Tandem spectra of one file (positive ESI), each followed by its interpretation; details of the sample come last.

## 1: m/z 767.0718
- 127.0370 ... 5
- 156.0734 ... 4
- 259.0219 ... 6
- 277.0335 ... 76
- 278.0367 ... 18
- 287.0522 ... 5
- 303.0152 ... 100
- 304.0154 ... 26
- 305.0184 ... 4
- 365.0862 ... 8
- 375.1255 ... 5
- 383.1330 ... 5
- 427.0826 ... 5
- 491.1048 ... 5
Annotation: Ion formula probably C34H23O21+. It comes off at 1.3 min.

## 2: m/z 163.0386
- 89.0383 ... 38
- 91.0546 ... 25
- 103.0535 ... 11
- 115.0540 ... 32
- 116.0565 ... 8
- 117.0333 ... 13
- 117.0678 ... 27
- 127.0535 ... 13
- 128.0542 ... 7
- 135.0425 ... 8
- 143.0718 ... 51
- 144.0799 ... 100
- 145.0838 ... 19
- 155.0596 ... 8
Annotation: Ion formula probably C9H7O3+. Much of the strong signal is not assigned to this ion. It comes off at 1.3 min.

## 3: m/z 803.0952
- 259.0235 ... 4 = C13H7O6+
- 277.0341 ... 100 = C13H9O7+
- 278.0378 ... 15
- 303.0117 ... 18
- 453.0132 ... 3
Annotation: Ion formula probably C34H27O23+. Confidence 0.62. It comes off at 1.4 min.

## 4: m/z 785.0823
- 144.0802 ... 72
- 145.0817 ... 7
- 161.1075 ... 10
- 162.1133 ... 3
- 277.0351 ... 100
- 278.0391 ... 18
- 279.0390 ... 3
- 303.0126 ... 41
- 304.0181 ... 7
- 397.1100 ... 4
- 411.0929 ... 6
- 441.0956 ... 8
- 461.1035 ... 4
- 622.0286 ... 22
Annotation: Ion formula C34H25O22+; adduct and structure open. It comes off at 1.4 min.

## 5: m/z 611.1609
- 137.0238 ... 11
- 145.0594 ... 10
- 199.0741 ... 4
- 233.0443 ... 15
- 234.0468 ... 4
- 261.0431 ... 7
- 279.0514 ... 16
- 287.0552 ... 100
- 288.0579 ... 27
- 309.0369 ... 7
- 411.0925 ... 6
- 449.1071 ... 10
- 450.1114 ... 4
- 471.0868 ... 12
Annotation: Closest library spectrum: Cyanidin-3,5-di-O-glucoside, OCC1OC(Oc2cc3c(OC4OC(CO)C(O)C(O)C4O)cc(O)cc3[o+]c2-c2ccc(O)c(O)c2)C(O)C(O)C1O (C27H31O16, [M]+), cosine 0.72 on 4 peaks; too weak to name it. No confident formula. Losses from the precursor: C12H20O10 to 287.0552. It comes off at 1.5 min.

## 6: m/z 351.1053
- 139.0362 ... 11 = C5H8NaO3+
- 143.0502 ... 6
- 147.0430 ... 16 = C9H7O2+
- 163.0392 ... 9 = C9H7O3+
- 177.0550 ... 36 = C10H9O3+
- 189.0553 ... 8
- 199.0408 ... 10
- 203.0680 ... 20 = C10H12NaO3+
- 204.0766 ... 6
- 205.0500 ... 5 = C11H9O4+
- 231.0638 ... 9 = C13H11O4+
- 249.0737 ... 9 = C11H14NaO5+
- 293.1324 ... 6
- 351.1035 ... 100 = precursor
Annotation: Ion formula probably C15H20NaO8+. A better scan would help confirm this. Confidence 0.74. It comes off at 1.5 min.

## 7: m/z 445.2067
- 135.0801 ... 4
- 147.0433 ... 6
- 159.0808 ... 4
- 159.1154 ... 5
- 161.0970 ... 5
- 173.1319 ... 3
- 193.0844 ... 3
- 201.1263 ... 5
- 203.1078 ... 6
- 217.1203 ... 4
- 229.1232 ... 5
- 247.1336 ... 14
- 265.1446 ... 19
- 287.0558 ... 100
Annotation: Ion formula probably C21H33O10+. The call may need more than this one scan. Much of the strong signal is not assigned to this ion. It comes off at 2.2 min.

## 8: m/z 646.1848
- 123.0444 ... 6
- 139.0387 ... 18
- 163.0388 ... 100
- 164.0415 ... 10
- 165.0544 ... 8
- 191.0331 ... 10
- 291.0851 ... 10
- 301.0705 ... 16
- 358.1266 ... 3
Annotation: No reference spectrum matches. No confident formula. Small ions: 139.0387 C7H7O3+. It comes off at 2.8 min.

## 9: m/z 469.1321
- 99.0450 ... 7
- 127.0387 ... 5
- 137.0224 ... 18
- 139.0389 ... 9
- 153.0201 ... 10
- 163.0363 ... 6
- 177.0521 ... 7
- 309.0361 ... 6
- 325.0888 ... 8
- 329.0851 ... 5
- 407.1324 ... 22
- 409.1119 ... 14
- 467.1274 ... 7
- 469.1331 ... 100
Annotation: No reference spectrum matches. No confident formula. Small ions: 139.0389 C7H7O3+, 127.0387 C6H7O3+. It comes off at 2.8 min.

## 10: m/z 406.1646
- 84.0452 ... 15 = C4H6NO+
- 116.0162 ... 25 = C4H6NOS+
- 130.0520 ... 8
- 144.0112 ... 23 = C5H6NO2S+
- 156.0853 ... 41
- 157.0681 ... 16 = C8H13OS+
- 159.0838 ... 16 = C8H15OS+
- 162.0223 ... 82 = C5H8NO3S+
- 174.0942 ... 28 = C8H16NOS+
- 177.0528 ... 8
- 179.0477 ... 23 = C5H11N2O3S+
- 216.0667 ... 15
- 259.1114 ... 100 = C11H19N2O3S+
- 331.1344 ... 12
Annotation: Likely formula C16H27N3O7S ([M+H]+, ion C16H28N3O7S+). Confidence 0.89. It comes off at 2.9 min.
Possible structures for C16H27N3O7S [M+H]+ (probability): CCCC(CC=O)SCC(NC(=O)CCC(N)C(=O)O)C(=O)NCC(=O)O, p=0.37; something else, p=0.63

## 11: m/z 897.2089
- 287.0552 ... 31 = C15H11O6+
- 288.0591 ... 4
- 447.0707 ... 4
- 449.1074 ... 5 = C21H21O11+
- 573.1031 ... 100 = C30H21O12+
- 574.1057 ... 38
- 575.1122 ... 7
- 735.1555 ... 51 = C36H31O17+
- 736.1600 ... 16
- 737.1574 ... 5
- 897.2066 ... 15 = precursor
Annotation: Ion formula probably C42H41O22+. A better scan would help confirm this. Confidence 0.86. It comes off at 2.9 min.
Possible structures for C21H20O11 [2M+H]+ (probability): Luteolin-7-glucoside, O=c1cc(-c2ccc(O)c(O)c2)oc2cc(OC3OC(CO)C(O)C(O)C3O)cc(O)c12, p=0.30; Luteolin-4'-O-glucoside, O=c1cc(-c2ccc(OC3OC(CO)C(O)C(O)C3O)c(O)c2)oc2cc(O)cc(O)c12, p=0.05; kaempferol-7-O-hexoside, O=c1c(O)c(-c2ccc(O)cc2)oc2cc(OC3OC(CO)C(O)C(O)C3O)cc(O)c12, p=0.04; Plantaginin, O=c1cc(-c2ccc(O)cc2)oc2cc(OC3OC(CO)C(O)C(O)C3O)c(O)c(O)c12, p=0.03; something else, p=0.58

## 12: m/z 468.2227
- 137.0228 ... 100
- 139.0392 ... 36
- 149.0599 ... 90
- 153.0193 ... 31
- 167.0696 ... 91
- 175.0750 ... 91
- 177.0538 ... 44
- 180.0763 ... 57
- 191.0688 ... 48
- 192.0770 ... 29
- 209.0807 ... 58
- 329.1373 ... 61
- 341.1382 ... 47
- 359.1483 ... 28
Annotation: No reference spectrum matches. No confident formula. Small ions: 139.0392 C7H7O3+. It comes off at 3.0 min.

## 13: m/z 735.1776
- 127.0384 ... 5 = C6H7O3+
- 287.0547 ... 100 = C15H11O6+
- 288.0595 ... 17
- 379.0984 ... 7
- 573.1071 ... 4
- 575.1225 ... 4
- 593.1498 ... 22 = C27H29O15+
- 594.1513 ... 6
Annotation: Ion formula probably C33H35O19+. Confidence 0.55. It comes off at 3.0 min.

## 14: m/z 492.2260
- 125.0956 ... 20 = C8H13O+
- 135.0802 ... 15 = C9H11O+
- 153.0909 ... 17 = C9H13O2+
- 173.1323 ... 13 = C13H17+
- 191.1425 ... 100 = C13H19O+
- 192.1450 ... 12
- 209.1524 ... 74 = C13H21O2+
- 210.1583 ... 11
- 223.1146 ... 9 = C13H19OS+
- 241.1241 ... 12
- 309.0369 ... 29
- 310.0424 ... 10
- 471.0924 ... 13
- 489.1003 ... 9
Annotation: Ion formula probably C22H38NO9S+. Confidence 0.77. It comes off at 3.0 min.

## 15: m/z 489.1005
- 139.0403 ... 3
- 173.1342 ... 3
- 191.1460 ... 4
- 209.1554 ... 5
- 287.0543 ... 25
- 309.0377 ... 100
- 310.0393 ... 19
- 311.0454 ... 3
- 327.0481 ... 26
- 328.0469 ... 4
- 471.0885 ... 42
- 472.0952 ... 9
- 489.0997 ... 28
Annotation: Likely formula C21H22O12 ([M+Na]+, ion C21H22NaO12+). It comes off at 3.0 min.

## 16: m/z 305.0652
- 97.0283 ... 4
- 109.0277 ... 5 = C6H5O2+
- 127.0371 ... 5
- 137.0229 ... 100 = C7H5O3+
- 138.0260 ... 9
- 139.0374 ... 15
- 140.0422 ... 4
- 151.0375 ... 4
- 203.0323 ... 5
- 287.0547 ... 13 = C15H11O6+
- 288.0539 ... 4
Annotation: Ion formula probably C15H13O7+. The call may need more than this one scan. Confidence 0.74. It comes off at 3.1 min.

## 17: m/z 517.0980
- 95.0850 ... 10 = C7H11+
- 107.0843 ... 6
- 123.0801 ... 19 = C8H11O+
- 135.1161 ... 10
- 137.0960 ... 44 = C9H13O+
- 147.1151 ... 5
- 149.0960 ... 15 = C10H13O+
- 153.0901 ... 5 = C9H13O2+
- 161.1310 ... 12
- 189.1261 ... 18
- 207.1378 ... 57
- 355.0451 ... 100 = C18H11O8+
- 356.0473 ... 20
- 357.0520 ... 4
Annotation: Likely formula C24H20O13 ([M+H]+, ion C24H21O13+). Confidence 0.86. It comes off at 3.3 min.
Possible structures for C24H20O13 [M+H]+ (probability): O=C(O)c1cc2c(OC3OC(CO)C(O)C(O)C3O)c(-c3ccc(O)c(O)c3)oc3cc(=O)cc(o1)c32, p=0.28; something else, p=0.72

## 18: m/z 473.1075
- 311.0549 ... 100 = C17H11O6+
- 312.0594 ... 20
- 431.1887 ... 10
- 471.1839 ... 3
Annotation: Ion formula probably C23H21O11+. Confidence 0.65. It comes off at 3.4 min.

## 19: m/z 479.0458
- 131.0498 ... 8 = C9H7O+
- 137.0572 ... 6
- 147.0433 ... 5 = C9H7O2+
- 163.0744 ... 13
- 175.0750 ... 4
- 193.0873 ... 4
- 285.0010 ... 7
- 303.0134 ... 100
- 304.0174 ... 15
- 305.0151 ... 5
- 319.0478 ... 8
Annotation: Likely formula C20H14O14 ([M+H]+, ion C20H15O14+). Confidence 0.72. It comes off at 3.4 min.

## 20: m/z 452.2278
- 149.0593 ... 26 = C9H9O2+
- 161.0594 ... 85 = C10H9O2+
- 163.0751 ... 99 = C10H11O2+
- 167.0701 ... 60 = C9H11O3+
- 177.0542 ... 35 = C10H9O3+
- 180.0779 ... 31 = C10H12O3+•
- 181.0854 ... 48 = C10H13O3+
- 189.0907 ... 100 = C12H13O2+
- 191.0701 ... 28 = C11H11O3+
- 192.0776 ... 28 = C11H12O3+•
- 207.1012 ... 67 = C12H15O3+
- 209.0809 ... 31 = C11H13O4+
- 287.0550 ... 21
- 341.1383 ... 20 = C20H21O5+
Annotation: Likely formula C23H30O8 ([M+NH4]+, ion C23H34NO8+). Confidence 0.71. It comes off at 3.5 min.

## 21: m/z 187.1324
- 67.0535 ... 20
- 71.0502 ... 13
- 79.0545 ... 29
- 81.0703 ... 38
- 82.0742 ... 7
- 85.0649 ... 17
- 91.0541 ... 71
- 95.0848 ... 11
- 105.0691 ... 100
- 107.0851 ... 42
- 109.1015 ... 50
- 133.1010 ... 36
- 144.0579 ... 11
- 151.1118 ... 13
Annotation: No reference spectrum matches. Ranked ion formulas (unconfirmed): C10H19O3+ 0.81. If C10H19O3+: main product ions: 151.1118 C10H15O+, 133.1010 C10H13+, 109.1015 C8H13+, 107.0851 C8H11+, 105.0691 C8H9+, 95.0848 C7H11+, 91.0541 C7H7+, 85.0649 C5H9O+, 81.0703 C6H9+, 79.0545 C6H7+, 67.0535 C5H7+. Losses from the precursor: 2 H2O to 151.1118, 3 H2O to 133.1010. It comes off at 3.6 min.

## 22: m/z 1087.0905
- 153.0181 ... 52 = C7H5O4+
- 287.0548 ... 29 = C15H11O6+
- 303.0133 ... 16
- 427.0293 ... 40 = C20H11O11+
- 445.0397 ... 13 = C20H13O12+
- 453.0087 ... 100
- 454.0119 ... 19
- 471.0196 ... 39 = C21H11O13+
- 593.1512 ... 22
- 594.1562 ... 11
- 615.0604 ... 81 = C27H19O17+
- 616.0648 ... 25
- 785.0819 ... 29
- 786.0854 ... 13
Annotation: Likely formula C48H30O30 ([M+H]+, ion C48H31O30+). Class: Tannins. Confidence 0.78. It comes off at 3.6 min.

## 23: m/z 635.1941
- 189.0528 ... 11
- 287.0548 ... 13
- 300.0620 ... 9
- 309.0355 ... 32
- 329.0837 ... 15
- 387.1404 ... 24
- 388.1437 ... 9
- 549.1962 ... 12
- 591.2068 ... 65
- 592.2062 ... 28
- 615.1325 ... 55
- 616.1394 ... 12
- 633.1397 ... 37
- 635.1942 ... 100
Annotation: Ion formula probably C28H36NaO15+. It comes off at 3.6 min.

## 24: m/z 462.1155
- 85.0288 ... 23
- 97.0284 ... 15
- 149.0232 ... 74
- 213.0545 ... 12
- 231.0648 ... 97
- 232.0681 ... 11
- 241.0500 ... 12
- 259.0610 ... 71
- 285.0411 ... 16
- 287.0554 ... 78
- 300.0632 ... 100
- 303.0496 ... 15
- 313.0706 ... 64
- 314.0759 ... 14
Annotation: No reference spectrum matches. No confident formula. Losses from the precursor: C6H10O5 to 300.0632. Small ions: 97.0284 C5H5O2+, 85.0288 C4H5O2+. It comes off at 3.6 min.

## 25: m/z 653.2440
- 85.0283 ... 24 = C4H5O2+
- 103.0390 ... 33 = C4H7O3+
- 127.0386 ... 100 = C6H7O3+
- 131.0493 ... 14 = C9H7O+
- 137.0597 ... 14 = C8H9O2+
- 145.0499 ... 100 = C6H9O4+
- 151.0751 ... 15 = C9H11O2+
- 163.0632 ... 26
- 175.0758 ... 12 = C11H11O2+
- 187.0611 ... 16
- 193.0861 ... 12 = C11H13O3+
- 271.0822 ... 10
- 289.0914 ... 9 = C12H17O8+
- 317.1377 ... 18 = C18H21O5+
Annotation: Likely formula C31H40O15 ([M+H]+, ion C31H41O15+). Confidence 0.79. It comes off at 3.7 min.
Possible structures for C31H40O15 [M+H]+ (probability): COc1cc(C2Oc3c(O)cc(CCCO)cc3C2COC2OC(COC(=O)CC(C)(O)CC(=O)O)C(O)C(O)C2O)ccc1O (in silico), p=0.15; something else, p=0.85

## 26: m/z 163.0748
- 77.0398 ... 18
- 91.0530 ... 14
- 95.0487 ... 10 = C6H7O+
- 103.0541 ... 100 = C8H7+
- 104.0558 ... 8
- 105.0701 ... 9 = C8H9+
- 128.0608 ... 14
- 129.0697 ... 8
- 131.0485 ... 22 = C9H7O+
- 145.0650 ... 10 = C10H9O+
- 146.0700 ... 8
- 147.0777 ... 9
- 159.0821 ... 8
- 161.0955 ... 17
Annotation: Ion formula probably C10H11O2+. Confidence 0.83. It comes off at 3.7 min.

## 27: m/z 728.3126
- 85.0291 ... 8 = C4H5O2+
- 127.0385 ... 33 = C6H7O3+
- 137.0599 ... 10 = C8H9O2+
- 145.0500 ... 28 = C6H9O4+
- 163.0612 ... 11
- 165.0887 ... 8
- 207.0992 ... 10
- 247.0594 ... 26 = C13H11O5+
- 249.1117 ... 41 = C14H17O4+
- 287.0547 ... 100 = C15H11O6+
- 288.0594 ... 14
- 289.0921 ... 10 = C12H17O8+
- 327.0479 ... 8
- 573.1393 ... 8
Annotation: Ion formula probably C34H50NO16+. Confidence 0.55. It comes off at 3.7 min.

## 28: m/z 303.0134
- 153.0176 ... 21
- 163.0409 ... 10
- 165.0168 ... 10
- 191.0323 ... 12
- 201.0168 ... 17
- 229.0124 ... 15
- 229.0492 ... 19
- 247.0221 ... 11
- 257.0076 ... 47
- 257.0431 ... 13
- 275.0184 ... 61 = C13H7O7+
- 285.0021 ... 38
- 285.0413 ... 12
- 303.0129 ... 100 = precursor
Annotation: Likely Ellagic acid, O=c1oc2c(O)c(O)cc3c(=O)oc4c(O)c(O)cc1c4c23 (C14H6O8, [M+H]+). Confidence 0.78. It comes off at 3.8 min.
Possible structures for C14H6O8 [M+H]+ (probability): Ellagic acid, O=c1oc2c(O)c(O)cc3c(=O)oc4c(O)c(O)cc1c4c23, p=0.78; something else, p=0.22

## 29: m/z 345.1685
- 121.0639 ... 4 = C8H9O+
- 122.0360 ... 6
- 131.0482 ... 26 = C9H7O+
- 137.0591 ... 100 = C8H9O2+
- 138.0608 ... 6
- 151.0751 ... 22 = C9H11O2+
- 161.0591 ... 7 = C10H9O2+
- 162.0666 ... 6
- 163.0750 ... 26 = C10H11O2+
- 175.0746 ... 9 = C11H11O2+
- 177.0905 ... 86 = C11H13O2+
- 178.0928 ... 8
- 195.1003 ... 19 = C11H15O3+
- 265.0851 ... 6 = C17H13O3+
Annotation: Likely formula C20H24O5 ([M+H]+, ion C20H25O5+). Confidence 0.90. It comes off at 3.9 min.

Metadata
Source given for the study: Homo sapiens
Acquired on: maXis
Preparation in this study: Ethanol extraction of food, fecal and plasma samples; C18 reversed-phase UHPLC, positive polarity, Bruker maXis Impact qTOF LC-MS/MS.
Run details: method: C18 RP-UHPLC, positive polarity, Bruker maXis Impact; extract: ethanol; material: blackberries
Project: CIAO C18-LC-MS/MS Positive Polarity
